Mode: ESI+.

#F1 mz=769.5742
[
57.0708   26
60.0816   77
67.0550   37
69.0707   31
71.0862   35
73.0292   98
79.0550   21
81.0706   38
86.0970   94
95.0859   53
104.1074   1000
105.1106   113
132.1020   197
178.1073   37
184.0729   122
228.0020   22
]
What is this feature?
Low-mass fragments fit 104.1074 C5H14NO+, 95.0859 C7H11+, 86.0970 C5H12N+. Often a marker: 104.1074 (choline); isomers are possible. No confident formula. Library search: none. Elutes at 20.4 min.

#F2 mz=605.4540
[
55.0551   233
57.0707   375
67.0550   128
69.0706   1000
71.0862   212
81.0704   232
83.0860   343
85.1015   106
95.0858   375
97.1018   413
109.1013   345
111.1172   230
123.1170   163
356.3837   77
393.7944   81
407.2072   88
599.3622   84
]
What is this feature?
Low-mass fragments fit 123.1170 C9H15+, 111.1172 C8H15+, 109.1013 C8H13+, 97.1018 C7H13+, 95.0858 C7H11+, 85.1015 C6H13+, 83.0860 C6H11+, 81.0704 C6H9+, 71.0862 C5H11+, 69.0706 C5H9+. No confident formula. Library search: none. Elutes at 20.2 min.

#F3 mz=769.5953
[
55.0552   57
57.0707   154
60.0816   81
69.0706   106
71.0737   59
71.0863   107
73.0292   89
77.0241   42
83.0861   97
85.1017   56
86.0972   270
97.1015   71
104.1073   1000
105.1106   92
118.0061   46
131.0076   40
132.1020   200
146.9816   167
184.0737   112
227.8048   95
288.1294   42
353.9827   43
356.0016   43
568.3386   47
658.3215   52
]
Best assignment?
Low-mass fragments fit 104.1073 C5H14NO+, 97.1015 C7H13+, 86.0972 C5H12N+, 85.1017 C6H13+, 83.0861 C6H11+, 73.0292 C3H5O2+, 71.0863 C5H11+. Often a marker: 104.1073 (choline); isomers are possible. No confident formula. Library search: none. Elutes at 20.7 min.

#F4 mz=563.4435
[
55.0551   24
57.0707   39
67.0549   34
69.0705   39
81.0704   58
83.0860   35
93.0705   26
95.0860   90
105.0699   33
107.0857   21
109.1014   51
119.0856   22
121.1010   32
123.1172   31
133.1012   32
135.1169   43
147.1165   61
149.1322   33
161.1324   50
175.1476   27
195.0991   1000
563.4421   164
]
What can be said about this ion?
Ion formula probably C36H60NaO3+. Class: Steroids and steroid derivatives. (p = 0.61). Elutes at 21.1 min.
Assigned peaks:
m/z 81.0704 C6H9+
m/z 95.0860 C7H11+
m/z 109.1014 C8H13+
m/z 135.1169 C10H15+
m/z 147.1165 C11H15+
m/z 161.1324 C12H17+
m/z 195.0991 C9H16NaO3+
m/z 563.4421 C36H60NaO3+ precursor
Possible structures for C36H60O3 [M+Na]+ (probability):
CC(C)CCCC(C)C1CCC2C3CC=C4CC(OC(=O)CCCCCCCC=O)CCC4(C)C3CCC12C 34%
CC(=O)CCCCCCC(=O)OC1CCC2(C)C(=CCC3C2CCC2(C)C(C(C)CCCC(C)C)CCC32)C1 7%
other 59%

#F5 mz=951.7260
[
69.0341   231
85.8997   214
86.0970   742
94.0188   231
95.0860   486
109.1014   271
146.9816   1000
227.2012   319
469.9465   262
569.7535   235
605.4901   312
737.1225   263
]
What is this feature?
Low-mass fragments fit 109.1014 C8H13+, 95.0860 C7H11+, 86.0970 C5H12N+, 69.0341 C4H5O+. Often a marker: 86.0970 (leucine or isoleucine immonium); isomers are possible. No confident formula. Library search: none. Elutes at 20.0 min.

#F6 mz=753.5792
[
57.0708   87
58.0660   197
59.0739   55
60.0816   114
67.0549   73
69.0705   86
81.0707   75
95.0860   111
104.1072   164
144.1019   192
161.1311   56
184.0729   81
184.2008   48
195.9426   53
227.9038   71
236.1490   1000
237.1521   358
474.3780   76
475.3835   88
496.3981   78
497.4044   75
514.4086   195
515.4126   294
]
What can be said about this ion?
Low-mass fragments fit 104.1072 C5H14NO+, 95.0860 C7H11+, 69.0705 C5H9+, 67.0549 C5H7+. Often a marker: 104.1072 (choline); isomers are possible. No confident formula. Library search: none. Elutes at 20.8 min.

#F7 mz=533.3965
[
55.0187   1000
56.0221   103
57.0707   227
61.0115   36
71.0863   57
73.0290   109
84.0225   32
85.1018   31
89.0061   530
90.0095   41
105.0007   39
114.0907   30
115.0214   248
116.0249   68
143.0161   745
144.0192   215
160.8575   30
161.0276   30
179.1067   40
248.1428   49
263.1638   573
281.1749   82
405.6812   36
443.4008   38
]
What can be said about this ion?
Low-mass fragments fit 73.0290 C3H5O2+, 71.0863 C5H11+. No confident formula. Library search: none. Elutes at 19.7 min.

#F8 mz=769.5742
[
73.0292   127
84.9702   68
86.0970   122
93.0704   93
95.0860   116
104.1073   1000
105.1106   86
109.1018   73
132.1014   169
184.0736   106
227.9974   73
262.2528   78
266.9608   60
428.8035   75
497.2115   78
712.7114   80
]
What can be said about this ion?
Low-mass fragments fit 109.1018 C8H13+, 104.1073 C5H14NO+, 95.0860 C7H11+, 93.0704 C7H9+, 86.0970 C5H12N+. Often a marker: 104.1073 (choline); isomers are possible. No confident formula. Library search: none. Elutes at 21.3 min.

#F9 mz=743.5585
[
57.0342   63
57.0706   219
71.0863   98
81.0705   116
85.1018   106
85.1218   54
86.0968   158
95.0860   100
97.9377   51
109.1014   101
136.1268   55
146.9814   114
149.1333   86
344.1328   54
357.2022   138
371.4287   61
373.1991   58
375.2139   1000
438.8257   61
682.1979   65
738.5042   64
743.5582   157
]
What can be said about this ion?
Low-mass fragments fit 149.1333 C11H17+, 109.1014 C8H13+, 95.0860 C7H11+, 86.0968 C5H12N+, 85.1018 C6H13+, 81.0705 C6H9+, 57.0342 C3H5O+. Often a marker: 86.0968 (leucine or isoleucine immonium); isomers are possible. No confident formula. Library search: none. Elutes at 20.7 min.

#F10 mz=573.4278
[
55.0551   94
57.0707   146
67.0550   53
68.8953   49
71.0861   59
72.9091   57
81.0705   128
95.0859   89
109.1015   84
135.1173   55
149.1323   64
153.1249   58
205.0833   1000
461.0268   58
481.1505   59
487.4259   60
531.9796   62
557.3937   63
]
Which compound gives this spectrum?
Ion formula probably C37H58NaO3+. Elutes at 20.0 min.

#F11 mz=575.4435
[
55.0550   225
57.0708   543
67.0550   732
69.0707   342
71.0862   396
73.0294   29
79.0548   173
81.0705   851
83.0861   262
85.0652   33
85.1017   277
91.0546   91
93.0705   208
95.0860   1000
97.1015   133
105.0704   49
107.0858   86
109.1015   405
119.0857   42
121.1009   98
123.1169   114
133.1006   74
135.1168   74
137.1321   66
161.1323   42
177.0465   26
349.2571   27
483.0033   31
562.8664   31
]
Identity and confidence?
Formula candidates: C32H64O6P+ (score 0.57, explains 71%). If right, neutral C32H63O6P, [M+H]+. If C32H64O6P+: fragments: 161.1323 C12H17+, 137.1321 C10H17+, 135.1168 C10H15+, 123.1169 C9H15+, 121.1009 C9H13+, 119.0857 C9H11+, 109.1015 C8H13+, 107.0858 C8H11+, 105.0704 C8H9+, 97.1015 C7H13+, 95.0860 C7H11+, 93.0705 C7H9+, 91.0546 C7H7+, 85.1017 C6H13+, 83.0861 C6H11+, 81.0705 C6H9+, 79.0548 C6H7+, 71.0862 C5H11+, 69.0707 C5H9+, 67.0550 C5H7+, 57.0708 C4H9+, 55.0550 C4H7+. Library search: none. Elutes at 21.0 min.

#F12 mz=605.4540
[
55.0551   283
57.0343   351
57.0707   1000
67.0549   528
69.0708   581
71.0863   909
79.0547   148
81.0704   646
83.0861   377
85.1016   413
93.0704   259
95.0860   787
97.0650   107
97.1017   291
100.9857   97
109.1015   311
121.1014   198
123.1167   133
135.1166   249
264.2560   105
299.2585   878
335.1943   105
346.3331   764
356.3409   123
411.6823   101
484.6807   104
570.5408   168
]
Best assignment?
Low-mass fragments fit 121.1014 C9H13+, 109.1015 C8H13+, 97.1017 C7H13+, 97.0650 C6H9O+, 95.0860 C7H11+, 93.0704 C7H9+, 85.1016 C6H13+, 83.0861 C6H11+, 81.0704 C6H9+, 79.0547 C6H7+, 71.0863 C5H11+, 67.0549 C5H7+. No confident formula. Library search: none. Elutes at 21.3 min.

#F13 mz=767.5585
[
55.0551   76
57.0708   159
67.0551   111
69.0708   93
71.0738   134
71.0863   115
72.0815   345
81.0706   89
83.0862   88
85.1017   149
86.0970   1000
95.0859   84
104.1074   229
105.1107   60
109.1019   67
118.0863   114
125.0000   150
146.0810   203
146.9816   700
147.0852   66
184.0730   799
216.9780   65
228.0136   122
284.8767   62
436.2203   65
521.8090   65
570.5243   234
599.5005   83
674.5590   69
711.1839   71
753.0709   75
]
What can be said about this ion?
Low-mass fragments fit 118.0863 C5H12NO2+, 109.1019 C8H13+, 104.1074 C5H14NO+, 95.0859 C7H11+, 86.0970 C5H12N+, 85.1017 C6H13+, 83.0862 C6H11+, 81.0706 C6H9+, 72.0815 C4H10N+. Often a marker: 104.1074 (choline); isomers are possible. No confident formula. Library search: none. Elutes at 19.7 min.

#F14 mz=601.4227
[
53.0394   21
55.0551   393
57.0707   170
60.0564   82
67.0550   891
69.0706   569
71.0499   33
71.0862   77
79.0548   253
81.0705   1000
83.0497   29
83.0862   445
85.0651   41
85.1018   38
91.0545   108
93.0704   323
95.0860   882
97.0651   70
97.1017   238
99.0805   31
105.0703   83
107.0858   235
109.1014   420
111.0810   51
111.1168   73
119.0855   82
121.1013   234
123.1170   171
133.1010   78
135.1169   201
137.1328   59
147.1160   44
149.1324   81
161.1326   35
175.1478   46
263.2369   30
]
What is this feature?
Low-mass fragments fit 137.1328 C10H17+, 123.1170 C9H15+, 121.1013 C9H13+, 119.0855 C9H11+, 111.1168 C8H15+, 111.0810 C7H11O+, 109.1014 C8H13+, 107.0858 C8H11+, 105.0703 C8H9+, 97.1017 C7H13+, 97.0651 C6H9O+, 95.0860 C7H11+, 93.0704 C7H9+, 91.0545 C7H7+, 83.0862 C6H11+, 81.0705 C6H9+, 79.0548 C6H7+, 71.0862 C5H11+, 69.0706 C5H9+, 67.0550 C5H7+. Formula candidates: C33H62O7P+ (score 0.49, explains 81%). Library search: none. Elutes at 21.0 min.

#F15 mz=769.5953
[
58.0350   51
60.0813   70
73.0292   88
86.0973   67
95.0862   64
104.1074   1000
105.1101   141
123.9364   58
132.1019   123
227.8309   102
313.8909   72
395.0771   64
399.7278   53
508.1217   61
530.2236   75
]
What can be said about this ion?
Low-mass fragments fit 104.1074 C5H14NO+, 95.0862 C7H11+, 60.0813 C3H10N+. Often a marker: 104.1074 (choline); isomers are possible. No confident formula. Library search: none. Elutes at 21.1 min.

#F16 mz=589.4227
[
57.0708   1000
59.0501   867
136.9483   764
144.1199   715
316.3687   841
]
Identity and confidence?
Ion formula probably C32H62O7P+. A better scan would help confirm this. Elutes at 20.6 min.

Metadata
Organism or sample type: Homo sapiens
Acquired on: Q Exactive Plus
Sample: extract: MTBE/methanol; material: blood plasma
Study: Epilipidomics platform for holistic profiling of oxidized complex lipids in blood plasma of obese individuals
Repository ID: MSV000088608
